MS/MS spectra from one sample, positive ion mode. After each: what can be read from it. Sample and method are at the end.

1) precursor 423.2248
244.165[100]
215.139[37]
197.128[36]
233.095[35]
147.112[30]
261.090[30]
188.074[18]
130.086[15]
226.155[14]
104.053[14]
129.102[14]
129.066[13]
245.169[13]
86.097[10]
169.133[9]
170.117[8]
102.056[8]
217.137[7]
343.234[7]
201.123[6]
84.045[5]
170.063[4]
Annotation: Low-mass fragments fit 147.112 C6H15N2O2+, 129.066 C5H9N2O2+, 102.056 C4H8NO2+, 86.097 C5H12N+, 84.045 C4H6NO+. Formula: undetermined. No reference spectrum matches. Retention 175 s.

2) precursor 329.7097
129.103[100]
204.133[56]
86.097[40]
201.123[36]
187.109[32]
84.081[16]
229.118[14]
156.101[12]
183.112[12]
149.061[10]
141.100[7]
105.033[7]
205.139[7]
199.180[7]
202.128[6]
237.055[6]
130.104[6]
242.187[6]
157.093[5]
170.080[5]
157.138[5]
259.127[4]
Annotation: Low-mass fragments fit 129.103 C6H13N2O+, 86.097 C5H12N+, 84.081 C5H10N+. Commonly read as 86.097 (leucine or isoleucine immonium), 84.081 (lysine or pipecolate immonium), though other structures fit. Formula: undetermined. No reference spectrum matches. Retention 178 s.

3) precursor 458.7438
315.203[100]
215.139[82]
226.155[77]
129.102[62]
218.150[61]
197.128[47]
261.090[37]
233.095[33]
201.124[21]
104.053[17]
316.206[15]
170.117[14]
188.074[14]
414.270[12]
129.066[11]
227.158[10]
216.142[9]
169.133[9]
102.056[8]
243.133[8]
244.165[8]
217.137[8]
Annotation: Low-mass fragments fit 129.066 C5H9N2O2+. Formula: undetermined. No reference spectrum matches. Retention 183 s.

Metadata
Source: Homo sapiens
Acquired on: maXis
Method: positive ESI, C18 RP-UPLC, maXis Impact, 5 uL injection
Material: breast milk
Clinical group: healthy
Extract: methanol-water (4:1)
Accession: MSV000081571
